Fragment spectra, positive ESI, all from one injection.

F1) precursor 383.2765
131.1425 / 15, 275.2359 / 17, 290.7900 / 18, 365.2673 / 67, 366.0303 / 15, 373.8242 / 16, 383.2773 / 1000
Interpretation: Ion formula probably C20H40NaO5+. A better scan would help confirm this. It comes off at 3.6 min.

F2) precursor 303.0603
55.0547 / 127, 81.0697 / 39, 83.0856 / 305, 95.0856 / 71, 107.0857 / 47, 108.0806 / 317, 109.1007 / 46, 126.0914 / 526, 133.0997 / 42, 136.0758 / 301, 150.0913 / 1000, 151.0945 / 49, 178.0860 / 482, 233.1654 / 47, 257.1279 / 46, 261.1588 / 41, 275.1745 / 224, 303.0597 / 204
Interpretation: Low-mass fragments fit 136.0758 C8H10NO+, 108.0806 C7H10N+, 95.0856 C7H11+, 83.0856 C6H11+, 55.0547 C4H7+. Possible markers: 136.0758 (tyrosine immonium). It comes off at 3.6 min.

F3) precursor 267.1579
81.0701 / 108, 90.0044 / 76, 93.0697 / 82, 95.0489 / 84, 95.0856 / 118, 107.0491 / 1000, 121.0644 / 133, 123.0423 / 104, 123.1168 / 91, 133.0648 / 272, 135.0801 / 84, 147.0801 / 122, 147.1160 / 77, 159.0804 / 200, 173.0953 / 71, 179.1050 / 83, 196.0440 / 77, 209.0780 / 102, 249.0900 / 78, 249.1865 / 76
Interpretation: Ion formula probably C15H23O4+. It comes off at 3.7 min.
Annotated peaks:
81.0701: C6H9+ (C9H14O4 lost)
93.0697: C7H9+ (C8H14O4 lost)
95.0489: C6H7O+ (C9H16O3 lost)
95.0856: C7H11+ (C8H12O4 lost)
107.0491: C7H7O+ (C8H16O3 lost)
121.0644: C8H9O+ (C7H14O3 lost)
123.1168: C9H15+ (C6H8O4 lost)
133.0648: C9H9O+ (C6H14O3 lost)
135.0801: C9H11O+ (C6H12O3 lost)
147.0801: C10H11O+ (C5H12O3 lost)
147.1160: C11H15+ (C4H8O4 lost)
173.0953: C12H13O+ (C3H10O3 lost)

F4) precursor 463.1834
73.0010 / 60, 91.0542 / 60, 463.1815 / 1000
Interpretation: [M+Na]+ of C24H28N2O6, probably Diferuloyl putrescine, COc1cc(C=CC(=O)NCCCCNC(=O)C=Cc2ccc(O)c(OC)c2)ccc1O. Likely class: Cinnamic acids and derivatives. Another ion of the same compound would help confirm this. It comes off at 3.7 min.
Annotated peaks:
91.0542: C7H7+ benzyl/tropylium
463.1815: precursor

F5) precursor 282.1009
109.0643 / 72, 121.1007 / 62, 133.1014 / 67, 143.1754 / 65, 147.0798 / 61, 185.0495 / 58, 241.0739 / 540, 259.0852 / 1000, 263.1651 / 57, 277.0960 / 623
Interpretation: Likely metal adduct ion. It comes off at 3.7 min.

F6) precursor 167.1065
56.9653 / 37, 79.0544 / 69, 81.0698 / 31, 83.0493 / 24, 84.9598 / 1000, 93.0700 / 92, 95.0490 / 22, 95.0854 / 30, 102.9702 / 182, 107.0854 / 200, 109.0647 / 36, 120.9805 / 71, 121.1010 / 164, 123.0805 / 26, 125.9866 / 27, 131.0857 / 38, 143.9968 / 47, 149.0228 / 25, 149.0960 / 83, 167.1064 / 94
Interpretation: C10H15O2+; most likely C10H14O2 as [M+H]+. No structure assigned. Much of the strong signal is not assigned to this ion. It comes off at 3.7 min.

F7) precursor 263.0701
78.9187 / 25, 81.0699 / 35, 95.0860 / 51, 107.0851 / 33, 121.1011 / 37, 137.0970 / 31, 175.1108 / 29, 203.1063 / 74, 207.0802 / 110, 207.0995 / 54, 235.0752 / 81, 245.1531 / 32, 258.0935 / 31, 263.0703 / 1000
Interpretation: Ion formula probably C17H11O3+. It comes off at 3.7 min.

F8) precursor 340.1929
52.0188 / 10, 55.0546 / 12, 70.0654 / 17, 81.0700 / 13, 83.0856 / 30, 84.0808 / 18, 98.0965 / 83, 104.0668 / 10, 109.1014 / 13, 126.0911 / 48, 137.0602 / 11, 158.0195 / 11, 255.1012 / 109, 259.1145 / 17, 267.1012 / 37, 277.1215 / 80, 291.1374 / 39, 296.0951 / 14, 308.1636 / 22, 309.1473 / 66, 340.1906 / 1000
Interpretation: Low-mass fragments fit 126.0911 C7H12NO+, 109.1014 C8H13+, 98.0965 C6H12N+, 84.0808 C5H10N+, 83.0856 C6H11+, 81.0700 C6H9+, 70.0654 C4H8N+, 55.0546 C4H7+. Possible markers: 84.0808 (lysine or pipecolate immonium), 70.0654 (proline immonium). It comes off at 3.7 min.

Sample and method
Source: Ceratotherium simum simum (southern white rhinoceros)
Mass spectrometer: Q Exactive
Method: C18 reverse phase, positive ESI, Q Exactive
Health: healthy
Sex: male
Material: feces
Extract: methanol-water (1:1)
Study: SD Zoo - Rhino fecal samples 2019
